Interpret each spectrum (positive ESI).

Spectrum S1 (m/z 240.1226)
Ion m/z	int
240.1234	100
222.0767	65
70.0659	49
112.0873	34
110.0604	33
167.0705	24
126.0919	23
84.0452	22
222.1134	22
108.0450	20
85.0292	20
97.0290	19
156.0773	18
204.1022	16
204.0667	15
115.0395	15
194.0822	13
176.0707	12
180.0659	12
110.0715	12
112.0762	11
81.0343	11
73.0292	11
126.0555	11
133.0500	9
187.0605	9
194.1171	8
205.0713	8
Tentative composition C12H18NO4+. Confidence 0.52. It comes off at 3.5 min.
Annotated peaks: 70.0659 = C4H8N+ (loss of C8H10O4) | 73.0292 = C3H5O2+ (loss of C9H13NO2) | 81.0343 = C5H5O+ (loss of C7H13NO3) | 84.0452 = C4H6NO+ (loss of C8H12O3) | 85.0292 = C4H5O2+ (loss of C8H13NO2) | 97.0290 = C5H5O2+ (loss of C7H13NO2) | 108.0450 = C6H6NO+ (loss of C6H12O3) | 110.0604 = C6H8NO+ (loss of C6H10O3) | 112.0762 = C6H10NO+ (loss of C6H8O3) | 115.0395 = C5H7O3+ (loss of C7H11NO) | 126.0555 = C6H8NO2+ (loss of C6H10O2) | 126.0919 = C7H12NO+ (loss of C5H6O3) | 133.0500 = C5H9O4+ (loss of C7H9N) | 167.0705 = C9H11O3+ (loss of C3H7NO) | 176.0707 = C10H10NO2+ (loss of C2H8O2) | 180.0659 = C9H10NO3+ (loss of C3H8O) | 194.0822 = C10H12NO3+ (loss of C2H6O) | 204.1022 = C12H14NO2+ (loss of 2 H2O) | 222.1134 = C12H16NO3+ (loss of H2O) | 240.1234 = C12H18NO4+ precursor

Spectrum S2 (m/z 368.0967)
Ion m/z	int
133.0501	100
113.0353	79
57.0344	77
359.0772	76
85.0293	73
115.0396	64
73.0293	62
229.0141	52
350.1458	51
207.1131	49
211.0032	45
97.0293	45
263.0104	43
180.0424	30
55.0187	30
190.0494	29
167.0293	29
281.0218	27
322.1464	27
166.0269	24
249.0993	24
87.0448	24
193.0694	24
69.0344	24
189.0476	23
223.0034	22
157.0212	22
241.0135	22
Tentative composition C16H18NO9+. Confidence 0.56. It comes off at 3.5 min.
Annotated peaks: 55.0187 = C3H3O+ | 57.0344 = C3H5O+ | 69.0344 = C4H5O+ | 73.0293 = C3H5O2+ | 85.0293 = C4H5O2+ | 87.0448 = C4H7O2+ | 97.0293 = C5H5O2+ | 115.0396 = C5H7O3+ | 133.0501 = C5H9O4+ | 166.0269 = C8H6O4+• | 180.0424 = C9H8O4+•

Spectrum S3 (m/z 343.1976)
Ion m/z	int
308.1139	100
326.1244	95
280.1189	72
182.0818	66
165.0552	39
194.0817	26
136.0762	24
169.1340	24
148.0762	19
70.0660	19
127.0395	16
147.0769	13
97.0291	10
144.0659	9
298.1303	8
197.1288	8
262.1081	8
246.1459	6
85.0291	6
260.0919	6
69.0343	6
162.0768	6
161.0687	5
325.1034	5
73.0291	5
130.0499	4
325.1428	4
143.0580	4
Small ions: 169.1340 C9H17N2O+, 162.0768 C6H12NO4+, 147.0769 C5H11N2O3+, 144.0659 C6H10NO3+, 136.0762 C8H10NO+, 127.0395 C6H7O3+, 97.0291 C5H5O2+, 85.0291 C4H5O2+, 70.0660 C4H8N+, 69.0343 C4H5O+. It comes off at 3.5 min.

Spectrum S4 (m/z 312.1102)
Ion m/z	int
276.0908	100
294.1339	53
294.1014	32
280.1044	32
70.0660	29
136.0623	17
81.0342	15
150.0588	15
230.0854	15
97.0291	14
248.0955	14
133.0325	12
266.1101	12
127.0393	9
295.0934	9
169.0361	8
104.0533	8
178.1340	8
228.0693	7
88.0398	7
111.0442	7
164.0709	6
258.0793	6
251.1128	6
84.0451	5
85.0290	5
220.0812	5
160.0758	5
Reads as metal adduct ion. Confidence 0.51. It comes off at 3.5 min.

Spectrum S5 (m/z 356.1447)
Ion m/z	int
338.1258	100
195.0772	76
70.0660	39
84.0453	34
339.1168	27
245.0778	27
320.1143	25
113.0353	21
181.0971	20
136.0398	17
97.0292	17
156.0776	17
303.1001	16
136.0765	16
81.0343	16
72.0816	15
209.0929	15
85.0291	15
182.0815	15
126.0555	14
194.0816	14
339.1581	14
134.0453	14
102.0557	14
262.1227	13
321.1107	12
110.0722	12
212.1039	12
Small ions: 156.0776 C6H10N3O2+, 136.0765 C8H10NO+, 126.0555 C6H8NO2+, 113.0353 C4H5N2O2+, 110.0722 C5H8N3+, 102.0557 C4H8NO2+, 97.0292 C5H5O2+, 85.0291 C4H5O2+, 81.0343 C5H5O+, 72.0816 C4H10N+. It comes off at 3.5 min.

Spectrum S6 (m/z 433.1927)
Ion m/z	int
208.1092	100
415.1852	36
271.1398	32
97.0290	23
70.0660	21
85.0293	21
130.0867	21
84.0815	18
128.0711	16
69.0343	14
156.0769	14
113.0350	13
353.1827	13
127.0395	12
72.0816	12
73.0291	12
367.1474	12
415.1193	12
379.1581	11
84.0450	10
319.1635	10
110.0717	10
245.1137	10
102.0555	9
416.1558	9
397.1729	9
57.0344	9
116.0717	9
Tentative composition C17H29N4O9+. Confidence 0.56. It comes off at 3.5 min.
Annotated peaks: 57.0344 = C3H5O+ | 69.0343 = C4H5O+ | 70.0660 = C4H8N+ | 72.0816 = C4H10N+ | 73.0291 = C3H5O2+ | 84.0450 = C4H6NO+ | 84.0815 = C5H10N+ | 85.0293 = C4H5O2+ | 97.0290 = C5H5O2+ | 102.0555 = C4H8NO2+ | 110.0717 = C5H8N3+ | 113.0350 = C4H5N2O2+ | 116.0717 = C5H10NO2+ | 127.0395 = C6H7O3+ | 128.0711 = C6H10NO2+ | 130.0867 = C6H12NO2+ | 156.0769 = C6H10N3O2+ | 208.1092 = C10H14N3O2+ | 245.1137 = C10H17N2O5+ (loss of C7H12N2O4) | 271.1398 = C10H23O8+ (loss of C7H6N4O) | 319.1635 = C12H23N4O6+ (loss of C5H6O3) | 367.1474 = C12H23N4O9+ (loss of C5H6) | 397.1729 = C17H25N4O7+ (loss of 2 H2O) | 415.1852 = C17H27N4O8+ (loss of H2O)

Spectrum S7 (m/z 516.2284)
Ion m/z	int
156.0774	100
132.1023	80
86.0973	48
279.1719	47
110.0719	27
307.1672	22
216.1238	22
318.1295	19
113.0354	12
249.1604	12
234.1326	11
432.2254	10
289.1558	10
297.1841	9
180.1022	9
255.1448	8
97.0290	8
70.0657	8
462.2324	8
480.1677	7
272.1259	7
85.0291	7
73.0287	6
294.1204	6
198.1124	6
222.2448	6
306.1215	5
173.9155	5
Tentative composition C20H38NO14+. This scan alone may not settle the call. It comes off at 3.5 min.

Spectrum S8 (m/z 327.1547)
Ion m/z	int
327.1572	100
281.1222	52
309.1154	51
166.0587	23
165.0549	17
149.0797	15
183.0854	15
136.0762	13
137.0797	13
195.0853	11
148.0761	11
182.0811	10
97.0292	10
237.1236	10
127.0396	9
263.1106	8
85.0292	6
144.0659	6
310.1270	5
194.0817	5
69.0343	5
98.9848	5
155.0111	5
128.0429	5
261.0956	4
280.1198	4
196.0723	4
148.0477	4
Tentative composition C15H23N2O6+. This ion alone may not settle the call. It comes off at 3.5 min.

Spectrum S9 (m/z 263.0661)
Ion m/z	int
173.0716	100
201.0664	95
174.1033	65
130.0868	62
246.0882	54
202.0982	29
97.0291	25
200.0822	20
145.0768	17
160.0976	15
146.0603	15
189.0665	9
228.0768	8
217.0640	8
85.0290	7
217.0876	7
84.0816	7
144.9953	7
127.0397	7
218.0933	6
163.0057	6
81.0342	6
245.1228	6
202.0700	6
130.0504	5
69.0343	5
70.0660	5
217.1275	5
Small ions: 146.0603 C9H8NO+, 145.0768 C9H9N2+, 130.0504 C5H8NO3+, 127.0397 C6H7O3+, 97.0291 C5H5O2+, 85.0290 C4H5O2+, 84.0816 C5H10N+, 81.0342 C5H5O+, 70.0660 C4H8N+, 69.0343 C4H5O+. It comes off at 3.5 min.

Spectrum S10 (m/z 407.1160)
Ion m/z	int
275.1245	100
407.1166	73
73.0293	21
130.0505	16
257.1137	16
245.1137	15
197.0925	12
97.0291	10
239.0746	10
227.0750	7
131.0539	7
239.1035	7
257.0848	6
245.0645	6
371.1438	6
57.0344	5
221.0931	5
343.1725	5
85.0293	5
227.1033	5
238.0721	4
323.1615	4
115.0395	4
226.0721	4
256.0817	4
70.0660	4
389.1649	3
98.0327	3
Small ions: 130.0505 C5H8NO3+, 97.0291 C5H5O2+, 73.0293 C3H5O2+. It comes off at 3.5 min.

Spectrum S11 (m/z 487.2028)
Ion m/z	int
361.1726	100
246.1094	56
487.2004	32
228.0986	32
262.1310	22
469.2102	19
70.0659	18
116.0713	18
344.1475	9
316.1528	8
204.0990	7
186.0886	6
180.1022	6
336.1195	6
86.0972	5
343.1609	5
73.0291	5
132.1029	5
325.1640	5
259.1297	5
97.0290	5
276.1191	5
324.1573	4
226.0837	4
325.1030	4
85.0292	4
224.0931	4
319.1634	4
Small ions: 132.1029 C6H14NO2+, 116.0713 C5H10NO2+, 86.0972 C5H12N+, 73.0291 C3H5O2+, 70.0659 C4H8N+. Candidate ion formulas, none certain: C20H31N4O10+ (87% of fragment height). It comes off at 3.5 min.

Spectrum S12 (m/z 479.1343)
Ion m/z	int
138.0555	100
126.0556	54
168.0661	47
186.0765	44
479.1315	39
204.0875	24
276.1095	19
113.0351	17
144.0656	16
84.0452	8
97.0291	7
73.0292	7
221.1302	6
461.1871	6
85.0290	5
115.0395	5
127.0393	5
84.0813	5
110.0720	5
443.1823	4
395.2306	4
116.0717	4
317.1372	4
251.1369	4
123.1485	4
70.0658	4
Small ions: 168.0661 C8H10NO3+, 138.0555 C7H8NO2+, 127.0393 C6H7O3+, 126.0556 C6H8NO2+, 115.0395 C5H7O3+, 113.0351 C4H5N2O2+, 97.0291 C5H5O2+, 85.0290 C4H5O2+, 84.0452 C4H6NO+, 73.0292 C3H5O2+. It comes off at 3.5 min.

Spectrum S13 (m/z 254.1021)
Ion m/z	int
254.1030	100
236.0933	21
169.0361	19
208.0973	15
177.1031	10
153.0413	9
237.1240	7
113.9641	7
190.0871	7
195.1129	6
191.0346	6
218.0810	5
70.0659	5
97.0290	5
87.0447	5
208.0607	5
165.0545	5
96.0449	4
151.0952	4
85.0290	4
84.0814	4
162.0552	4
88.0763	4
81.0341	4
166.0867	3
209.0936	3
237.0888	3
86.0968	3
Tentative composition C12H16NO5+. Confidence 0.82. It comes off at 3.5 min.
Annotated peaks: 70.0659 = C4H8N+ (loss of C8H8O5) | 81.0341 = C5H5O+ (loss of C7H11NO4) | 84.0814 = C5H10N+ (loss of C7H6O5) | 85.0290 = C4H5O2+ (loss of C8H11NO3) | 86.0968 = C5H12N+ (loss of C7H4O5) | 87.0447 = C4H7O2+ (loss of C8H9NO3) | 88.0763 = C4H10NO+ (loss of C8H6O4) | 96.0449 = C5H6NO+ (loss of C7H10O4) | 97.0290 = C5H5O2+ (loss of C7H11NO3) | 162.0552 = C9H8NO2+ (loss of C3H8O3) | 165.0545 = C9H9O3+ (loss of C3H7NO2) | 166.0867 = C9H12NO2+ (loss of C3H4O3) | 190.0871 = C11H12NO2+ (loss of CH2O2 + H2O) | 191.0346 = C10H7O4+ (loss of C2H9NO) | 208.0607 = C10H10NO4+ (loss of C2H6O) | 208.0973 = C11H14NO3+ (loss of CH2O2) | 236.0933 = C12H14NO4+ (loss of H2O) | 254.1030 = C12H16NO5+ precursor

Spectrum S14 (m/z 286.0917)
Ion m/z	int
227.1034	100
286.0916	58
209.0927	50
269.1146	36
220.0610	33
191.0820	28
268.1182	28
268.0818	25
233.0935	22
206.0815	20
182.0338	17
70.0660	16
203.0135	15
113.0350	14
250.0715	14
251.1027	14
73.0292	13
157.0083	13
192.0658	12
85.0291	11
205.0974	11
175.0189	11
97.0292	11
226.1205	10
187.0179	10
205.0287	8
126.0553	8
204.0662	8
Probably not a sample metabolite as such: calcium adduct ion, CaC7H19N4O4Na+. Confidence 0.54. It comes off at 3.5 min.

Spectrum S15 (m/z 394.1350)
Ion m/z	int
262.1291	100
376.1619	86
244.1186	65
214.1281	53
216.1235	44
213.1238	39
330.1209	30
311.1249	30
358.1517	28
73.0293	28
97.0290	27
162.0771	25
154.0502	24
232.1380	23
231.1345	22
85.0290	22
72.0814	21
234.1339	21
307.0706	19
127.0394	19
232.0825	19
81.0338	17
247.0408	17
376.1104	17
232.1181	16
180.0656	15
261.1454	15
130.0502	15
Tentative composition C15H24NO11+. Confidence 0.52. It comes off at 3.5 min.
Annotated peaks: 72.0814 = C4H10N+ | 73.0293 = C3H5O2+ | 81.0338 = C5H5O+ | 85.0290 = C4H5O2+ | 97.0290 = C5H5O2+ | 127.0394 = C6H7O3+ | 130.0502 = C5H8NO3+ | 154.0502 = C7H8NO3+ | 162.0771 = C6H12NO4+ | 180.0656 = C9H10NO3+ | 216.1235 = C10H18NO4+ (loss of C5H6O7) | 232.0825 = C9H14NO6+ (loss of C6H10O5) | 232.1181 = C10H18NO5+ (loss of C5H6O6) | 234.1339 = C10H20NO5+ (loss of C5H4O6) | 244.1186 = C11H18NO5+ (loss of C4H6O6) | 262.1291 = C11H20NO6+ (loss of C4H4O5) | 307.0706 = C14H13NO7+• | 330.1209 = C14H20NO8+ (loss of CH2O2 + H2O)

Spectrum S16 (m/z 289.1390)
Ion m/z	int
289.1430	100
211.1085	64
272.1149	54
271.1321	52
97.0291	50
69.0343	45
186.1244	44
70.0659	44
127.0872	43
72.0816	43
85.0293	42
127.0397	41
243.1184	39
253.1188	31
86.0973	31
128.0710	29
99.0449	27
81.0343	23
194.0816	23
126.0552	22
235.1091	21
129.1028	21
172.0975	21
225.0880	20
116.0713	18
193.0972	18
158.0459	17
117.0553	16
Neutral losses: NH3 to 272.1149, 2 H2O to 253.1188, 3 H2O to 235.1091, C6H10O5 to 127.0872. Small ions: 172.0975 C8H14NO3+, 158.0459 C6H8NO4+, 129.1028 C6H13N2O+, 128.0710 C6H10NO2+, 127.0872 C6H11N2O+, 127.0397 C6H7O3+, 126.0552 C6H8NO2+, 117.0553 C5H9O3+, 116.0713 C5H10NO2+, 99.0449 C5H7O2+, 97.0291 C5H5O2+, 86.0973 C5H12N+, 85.0293 C4H5O2+, 81.0343 C5H5O+, 72.0816 C4H10N+, 70.0659 C4H8N+, 69.0343 C4H5O+. It comes off at 3.5 min.

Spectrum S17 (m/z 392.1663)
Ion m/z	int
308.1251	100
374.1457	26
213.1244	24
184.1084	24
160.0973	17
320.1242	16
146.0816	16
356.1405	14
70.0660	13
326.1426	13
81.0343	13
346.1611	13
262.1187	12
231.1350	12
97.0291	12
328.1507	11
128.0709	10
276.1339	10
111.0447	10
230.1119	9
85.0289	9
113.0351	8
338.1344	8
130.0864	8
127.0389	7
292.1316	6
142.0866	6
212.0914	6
Candidate ion formulas, none certain: C15H26N3O9+ (59% of fragment height). The first would be C15H25N3O9 as [M+H]+. Under C15H26N3O9+: main product ions: 328.1507 C14H22N3O6+, 308.1251 C14H18N3O5+, 231.1350 C10H19N2O4+, 213.1244 C10H17N2O3+, 184.1084 C8H14N3O2+, 160.0973 C7H14NO3+, 146.0816 C6H12NO3+, 142.0866 C7H12NO2+, 130.0864 C6H12NO2+, 128.0709 C6H10NO2+, 127.0389 C6H7O3+, 113.0351 C4H5N2O2+, 111.0447 C6H7O2+, 97.0291 C5H5O2+, 85.0289 C4H5O2+, 81.0343 C5H5O+, 70.0660 C4H8N+. It comes off at 3.5 min.

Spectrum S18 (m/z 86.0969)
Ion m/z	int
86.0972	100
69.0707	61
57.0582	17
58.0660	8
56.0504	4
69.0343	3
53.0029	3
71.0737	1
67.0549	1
Neutral losses: NH3 to 69.0707, C2H4 to 58.0660. Small ions: 69.0707 C5H9+. It comes off at 3.5 min.

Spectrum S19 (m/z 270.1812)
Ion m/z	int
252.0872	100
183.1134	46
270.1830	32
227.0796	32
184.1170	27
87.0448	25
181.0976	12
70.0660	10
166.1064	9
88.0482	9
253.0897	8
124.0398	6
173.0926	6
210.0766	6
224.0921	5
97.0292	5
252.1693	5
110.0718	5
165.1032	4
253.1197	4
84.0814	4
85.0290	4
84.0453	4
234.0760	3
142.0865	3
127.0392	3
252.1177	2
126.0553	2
Small ions: 173.0926 C7H13N2O3+, 124.0398 C6H6NO2+, 97.0292 C5H5O2+, 87.0448 C4H7O2+, 70.0660 C4H8N+. It comes off at 3.5 min.

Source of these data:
Source given for the study: cereal vinegar sediment (food)
Instrument: Q Exactive HF-X
Method: positive mode, HSS T3, Q Exactive HF-X
Material: cereal vinegar sediment
Extract: 80% methanol
Data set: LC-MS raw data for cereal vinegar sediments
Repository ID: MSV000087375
